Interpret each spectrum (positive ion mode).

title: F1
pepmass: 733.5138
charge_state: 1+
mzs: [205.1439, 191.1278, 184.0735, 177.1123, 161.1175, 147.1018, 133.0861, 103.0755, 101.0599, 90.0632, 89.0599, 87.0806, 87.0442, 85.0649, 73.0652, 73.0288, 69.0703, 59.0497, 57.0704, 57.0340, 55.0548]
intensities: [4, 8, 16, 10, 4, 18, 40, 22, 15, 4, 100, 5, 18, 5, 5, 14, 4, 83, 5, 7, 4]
assignment: ["C10H21O4+", "C9H19O4+", "C9H12O4+•", null, "C8H17O3+", "C7H15O3+", null, "C5H11O2+", "C5H9O2+", null, null, "C5H11O+", "C4H7O2+", "C5H9O+", "C4H9O+", "C3H5O2+", "C5H9+", "C3H7O+", "C4H9+", "C3H5O+", "C4H7+"]
Interpretation: Tentative composition C40H69N4O8+. Another ion of the same compound would help confirm this. (p = 0.62). Retention 6.6 min.

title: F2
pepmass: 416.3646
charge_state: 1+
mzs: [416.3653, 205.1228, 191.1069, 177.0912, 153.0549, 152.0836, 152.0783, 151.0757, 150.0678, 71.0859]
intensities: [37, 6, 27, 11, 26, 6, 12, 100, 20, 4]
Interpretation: By mass alone: 153.0549 C8H9O3+, 151.0757 C9H11O2+. Retention 6.5 min.

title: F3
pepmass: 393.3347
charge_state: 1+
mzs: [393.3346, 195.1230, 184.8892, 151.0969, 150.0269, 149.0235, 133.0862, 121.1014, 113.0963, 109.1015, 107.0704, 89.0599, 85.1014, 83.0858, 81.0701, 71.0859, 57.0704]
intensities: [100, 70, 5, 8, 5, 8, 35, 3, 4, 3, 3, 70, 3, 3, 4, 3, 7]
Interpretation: By mass alone: 151.0969 C6H15O4+, 133.0862 C6H13O3+, 113.0963 C7H13O+, 89.0599 C4H9O2+, 81.0701 C6H9+, 57.0704 C4H9+. Commonly read as 133.0862 (polyethylene glycol unit), 89.0599 (polyethylene glycol unit), though other structures fit. Retention 6.5 min.

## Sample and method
Organism: Mus musculus
Instrument: Q Exactive
Sample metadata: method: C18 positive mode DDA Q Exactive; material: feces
Project: Maternal Infant Mouse Antibiotics
Keywords: antibiotics, milk
